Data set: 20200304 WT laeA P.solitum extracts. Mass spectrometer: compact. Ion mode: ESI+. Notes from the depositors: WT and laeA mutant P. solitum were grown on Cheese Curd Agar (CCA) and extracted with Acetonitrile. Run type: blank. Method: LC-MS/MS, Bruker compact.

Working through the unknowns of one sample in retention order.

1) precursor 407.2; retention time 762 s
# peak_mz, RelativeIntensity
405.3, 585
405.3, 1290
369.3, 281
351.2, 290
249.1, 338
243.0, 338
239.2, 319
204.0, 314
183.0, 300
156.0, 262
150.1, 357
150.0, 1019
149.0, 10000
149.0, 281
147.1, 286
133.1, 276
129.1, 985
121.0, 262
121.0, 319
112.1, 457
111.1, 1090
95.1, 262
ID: Ion formula probably C23H35O6+. Estimated probability 0.66.
Structure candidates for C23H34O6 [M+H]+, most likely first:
  CCCCC(CC)COC(=O)c1ccccc1C(=O)OC(CC)CCCC(=O)O (in silico), p=0.11
  CCCCCCCCOC(=O)c1ccccc1C(=O)OCC1(CC)COCOC1, p=0.09
  none of these, p=0.80

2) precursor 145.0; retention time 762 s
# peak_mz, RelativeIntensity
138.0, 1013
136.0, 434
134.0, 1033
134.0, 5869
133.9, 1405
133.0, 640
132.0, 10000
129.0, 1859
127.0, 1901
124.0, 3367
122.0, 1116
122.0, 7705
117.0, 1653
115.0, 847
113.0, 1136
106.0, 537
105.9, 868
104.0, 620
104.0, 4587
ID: Reads as inorganic or metal-containing ion. Estimated probability 0.80.

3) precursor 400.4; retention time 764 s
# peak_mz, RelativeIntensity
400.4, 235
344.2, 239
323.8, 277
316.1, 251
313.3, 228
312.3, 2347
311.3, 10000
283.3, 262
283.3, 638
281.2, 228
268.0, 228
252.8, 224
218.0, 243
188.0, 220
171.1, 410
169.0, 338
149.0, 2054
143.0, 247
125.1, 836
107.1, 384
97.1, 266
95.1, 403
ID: Ion formula probably C24H50NO3+. A better scan would help confirm this. Estimated probability 0.74.

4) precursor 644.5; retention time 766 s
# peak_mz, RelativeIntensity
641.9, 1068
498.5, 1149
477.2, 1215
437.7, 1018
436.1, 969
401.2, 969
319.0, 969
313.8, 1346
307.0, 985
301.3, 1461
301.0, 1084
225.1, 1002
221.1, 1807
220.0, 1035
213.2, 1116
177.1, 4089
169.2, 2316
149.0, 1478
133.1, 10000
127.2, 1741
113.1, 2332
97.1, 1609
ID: Tentatively CCCCCCCCCCCCOCCOCCOCCOCCOCCOCCOCCOCCOCCOCCO or a related isomer (C32H66O11, [M+NH4]+). A better scan would help confirm this. Estimated probability 0.62.
Structure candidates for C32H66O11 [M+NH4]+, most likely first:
  CCCCCCCCCCCCOCCOCCOCCOCCOCCOCCOCCOCCOCCOCCO, p=0.62
  none of these, p=0.38

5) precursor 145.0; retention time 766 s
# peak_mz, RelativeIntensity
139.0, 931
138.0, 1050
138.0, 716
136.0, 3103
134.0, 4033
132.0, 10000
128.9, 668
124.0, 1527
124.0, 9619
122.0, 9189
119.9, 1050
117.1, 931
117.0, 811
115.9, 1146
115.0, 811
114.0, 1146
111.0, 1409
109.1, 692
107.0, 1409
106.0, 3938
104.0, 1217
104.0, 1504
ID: Reads as inorganic or metal-containing ion. Estimated probability 0.80.

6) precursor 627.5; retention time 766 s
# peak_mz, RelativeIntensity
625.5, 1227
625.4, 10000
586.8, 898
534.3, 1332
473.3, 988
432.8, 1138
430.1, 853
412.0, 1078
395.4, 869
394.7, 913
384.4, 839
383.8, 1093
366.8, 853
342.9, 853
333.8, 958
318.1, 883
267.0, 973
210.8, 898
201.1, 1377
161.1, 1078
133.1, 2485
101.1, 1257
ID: Ion formula probably C32H67O11+. A better scan would help confirm this.

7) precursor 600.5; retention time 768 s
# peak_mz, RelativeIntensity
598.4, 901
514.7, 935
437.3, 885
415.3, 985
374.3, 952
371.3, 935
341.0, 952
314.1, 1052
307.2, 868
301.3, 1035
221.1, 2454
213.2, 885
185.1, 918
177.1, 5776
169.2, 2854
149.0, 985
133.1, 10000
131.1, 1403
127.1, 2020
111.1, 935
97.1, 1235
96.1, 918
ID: [M+NH4]+ of C30H62O10; probably Polidocanol, CCCCCCCCCCCCOCCOCCOCCOCCOCCOCCOCCOCCOCCO or a near isomer. A better scan would help confirm this. Estimated probability 0.80.
Structure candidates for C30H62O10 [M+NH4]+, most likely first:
  Polidocanol, CCCCCCCCCCCCOCCOCCOCCOCCOCCOCCOCCOCCOCCO, p=0.44
  CCCCCCCOCCOCCOCCOCCOCCOCCOCCOCCOCCOCCCCC, p=0.05
  CCCCCCCCCCCCC(O)COCCOCCOCCOCCOCCOCCOCCOCCO, p=0.04
  CCCCCCOCCOCCOCCOCCOCCOCCOCCOCCOCCOCCCCCC, p=0.03
  none of these, p=0.44

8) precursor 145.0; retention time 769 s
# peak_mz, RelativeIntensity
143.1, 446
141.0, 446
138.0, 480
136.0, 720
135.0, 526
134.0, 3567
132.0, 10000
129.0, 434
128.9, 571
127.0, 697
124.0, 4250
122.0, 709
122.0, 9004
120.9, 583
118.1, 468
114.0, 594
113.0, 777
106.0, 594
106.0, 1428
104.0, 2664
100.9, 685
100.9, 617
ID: Reads as inorganic or metal-containing ion. Estimated probability 0.80.

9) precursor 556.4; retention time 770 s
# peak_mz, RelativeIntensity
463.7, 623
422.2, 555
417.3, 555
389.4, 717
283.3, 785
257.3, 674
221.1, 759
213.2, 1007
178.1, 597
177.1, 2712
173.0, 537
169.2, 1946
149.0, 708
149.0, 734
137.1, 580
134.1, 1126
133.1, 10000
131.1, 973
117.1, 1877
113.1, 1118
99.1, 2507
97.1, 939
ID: Ion formula probably C28H62NO9+. Estimated probability 0.65.
Structure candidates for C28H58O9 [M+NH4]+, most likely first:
  Octaethylene glycol monododecyl ether, CCCCCCCCCCCCOCCOCCOCCOCCOCCOCCOCCOCCO, p=0.50
  none of these, p=0.50

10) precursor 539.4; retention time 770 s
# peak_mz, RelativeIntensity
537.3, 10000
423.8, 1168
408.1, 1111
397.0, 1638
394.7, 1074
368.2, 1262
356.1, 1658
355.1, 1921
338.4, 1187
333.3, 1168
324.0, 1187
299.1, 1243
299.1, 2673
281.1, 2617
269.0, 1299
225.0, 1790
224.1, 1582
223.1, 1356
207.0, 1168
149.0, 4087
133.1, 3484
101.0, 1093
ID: Ion formula probably C28H59O9+. Another ion of the same compound would help confirm this.

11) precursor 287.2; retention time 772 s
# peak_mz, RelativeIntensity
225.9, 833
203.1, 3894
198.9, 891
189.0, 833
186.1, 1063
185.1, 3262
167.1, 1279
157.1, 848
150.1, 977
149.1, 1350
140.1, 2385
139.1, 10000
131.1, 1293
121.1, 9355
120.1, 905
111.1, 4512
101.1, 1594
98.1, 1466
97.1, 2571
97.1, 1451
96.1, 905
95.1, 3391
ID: Tentatively Diisopropyl sebacate, CC(C)OC(=O)CCCCCCCCC(=O)OC(C)C or a related isomer (C16H30O4, [M+H]+). Estimated probability 0.57.
Structure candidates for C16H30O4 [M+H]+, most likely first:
  Diisopropyl sebacate, CC(C)OC(=O)CCCCCCCCC(=O)OC(C)C, p=0.43
  none of these, p=0.57

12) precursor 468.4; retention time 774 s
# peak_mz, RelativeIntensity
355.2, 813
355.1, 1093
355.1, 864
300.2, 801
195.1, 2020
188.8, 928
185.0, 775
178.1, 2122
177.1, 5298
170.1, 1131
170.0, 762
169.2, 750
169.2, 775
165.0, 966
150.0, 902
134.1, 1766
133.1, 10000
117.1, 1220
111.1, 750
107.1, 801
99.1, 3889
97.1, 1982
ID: Ion formula probably C24H54NO7+. A better scan would help confirm this. Estimated probability 0.71.
Structure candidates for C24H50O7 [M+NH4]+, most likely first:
  Hexaethylene glycol monododecyl ether, CCCCCCCCCCCCOCCOCCOCCOCCOCCOCCO, p=0.28
  none of these, p=0.72

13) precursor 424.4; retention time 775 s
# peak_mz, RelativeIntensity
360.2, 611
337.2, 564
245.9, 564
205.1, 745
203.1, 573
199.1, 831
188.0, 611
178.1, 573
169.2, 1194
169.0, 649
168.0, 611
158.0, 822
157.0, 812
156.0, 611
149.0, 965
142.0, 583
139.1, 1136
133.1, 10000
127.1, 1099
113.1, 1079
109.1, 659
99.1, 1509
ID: Tentatively Laureth-5, CCCCCCCCCCCCOCCOCCOCCOCCOCCO or a related isomer (C22H46O6, [M+NH4]+). Estimated probability 0.54.
Structure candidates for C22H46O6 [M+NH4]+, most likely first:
  Laureth-5, CCCCCCCCCCCCOCCOCCOCCOCCOCCO, p=0.54
  none of these, p=0.46

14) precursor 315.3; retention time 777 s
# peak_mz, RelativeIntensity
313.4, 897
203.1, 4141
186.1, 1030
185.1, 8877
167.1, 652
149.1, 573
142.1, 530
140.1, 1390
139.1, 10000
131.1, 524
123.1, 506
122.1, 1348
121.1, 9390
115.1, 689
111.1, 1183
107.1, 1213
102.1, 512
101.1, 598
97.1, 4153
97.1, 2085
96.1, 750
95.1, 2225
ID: [M+H]+ of C18H34O4; best candidate, uncertain: Dibutyl sebacate, CCCCOC(=O)CCCCCCCCC(=O)OCCCC. Estimated probability 0.61.
Structure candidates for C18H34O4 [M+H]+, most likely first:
  Dibutyl sebacate, CCCCOC(=O)CCCCCCCCC(=O)OCCCC, p=0.61
  bis(2-methylpropyl) decanedioate, CC(C)COC(=O)CCCCCCCCC(=O)OCC(C)C, p=0.05
  10-octoxy-10-oxodecanoic acid, CCCCCCCCOC(=O)CCCCCCCCC(=O)O, p=0.04
  none of these, p=0.30

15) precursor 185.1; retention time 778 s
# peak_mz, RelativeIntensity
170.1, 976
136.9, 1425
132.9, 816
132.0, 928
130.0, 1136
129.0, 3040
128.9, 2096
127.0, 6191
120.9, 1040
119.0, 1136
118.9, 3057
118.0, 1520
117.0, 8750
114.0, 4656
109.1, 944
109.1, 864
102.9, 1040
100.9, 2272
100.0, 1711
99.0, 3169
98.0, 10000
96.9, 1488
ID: Composition C10H17O3+; not identified further. May be an in-source fragment.

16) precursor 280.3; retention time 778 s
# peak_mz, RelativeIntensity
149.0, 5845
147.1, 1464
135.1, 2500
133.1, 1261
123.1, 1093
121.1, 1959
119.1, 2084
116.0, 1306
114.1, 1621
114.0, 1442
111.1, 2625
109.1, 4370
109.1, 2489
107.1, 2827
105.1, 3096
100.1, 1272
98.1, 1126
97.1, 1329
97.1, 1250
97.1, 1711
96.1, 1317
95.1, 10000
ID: Ion formula probably C18H34NO+. A better scan would help confirm this. Estimated probability 0.75.

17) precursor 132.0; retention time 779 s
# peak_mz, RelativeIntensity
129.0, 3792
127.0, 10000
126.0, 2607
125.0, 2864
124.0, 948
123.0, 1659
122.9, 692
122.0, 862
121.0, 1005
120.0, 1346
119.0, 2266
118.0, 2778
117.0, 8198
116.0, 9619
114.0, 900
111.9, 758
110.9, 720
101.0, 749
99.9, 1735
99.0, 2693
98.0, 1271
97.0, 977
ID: Reads as inorganic or metal-containing ion. Estimated probability 0.80.

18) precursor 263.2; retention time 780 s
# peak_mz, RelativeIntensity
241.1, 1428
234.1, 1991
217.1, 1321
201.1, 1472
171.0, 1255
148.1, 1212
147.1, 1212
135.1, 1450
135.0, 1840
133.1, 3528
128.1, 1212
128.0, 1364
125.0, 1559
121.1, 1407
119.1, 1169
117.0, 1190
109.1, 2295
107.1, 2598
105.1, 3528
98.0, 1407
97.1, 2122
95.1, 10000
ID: Ion formula probably C18H31O+.

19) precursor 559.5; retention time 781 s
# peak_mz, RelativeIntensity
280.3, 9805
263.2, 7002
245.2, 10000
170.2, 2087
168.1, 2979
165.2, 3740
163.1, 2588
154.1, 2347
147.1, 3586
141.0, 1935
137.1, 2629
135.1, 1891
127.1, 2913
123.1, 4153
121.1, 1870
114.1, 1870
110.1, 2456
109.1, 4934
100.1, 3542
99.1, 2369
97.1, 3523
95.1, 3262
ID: Ion formula probably C36H67N2O2+. A better scan would help confirm this. Estimated probability 0.75.

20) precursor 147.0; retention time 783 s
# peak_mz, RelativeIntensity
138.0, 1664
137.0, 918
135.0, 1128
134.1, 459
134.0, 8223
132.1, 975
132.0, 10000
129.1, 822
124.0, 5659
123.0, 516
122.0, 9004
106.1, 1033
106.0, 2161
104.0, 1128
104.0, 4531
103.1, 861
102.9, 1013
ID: Reads as inorganic or metal-containing ion. Estimated probability 0.80.

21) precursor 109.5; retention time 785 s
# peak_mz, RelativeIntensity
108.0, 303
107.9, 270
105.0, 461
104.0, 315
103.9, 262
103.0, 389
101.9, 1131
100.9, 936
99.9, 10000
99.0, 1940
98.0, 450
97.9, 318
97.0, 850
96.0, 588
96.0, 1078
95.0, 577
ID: Reads as inorganic or metal-containing ion. Estimated probability 0.80.

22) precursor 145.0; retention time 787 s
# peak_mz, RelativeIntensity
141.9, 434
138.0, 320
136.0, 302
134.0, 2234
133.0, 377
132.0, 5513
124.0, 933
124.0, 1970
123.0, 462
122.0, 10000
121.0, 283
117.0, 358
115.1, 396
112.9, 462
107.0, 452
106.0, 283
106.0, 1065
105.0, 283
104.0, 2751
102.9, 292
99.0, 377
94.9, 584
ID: Reads as inorganic or metal-containing ion. Estimated probability 0.80.
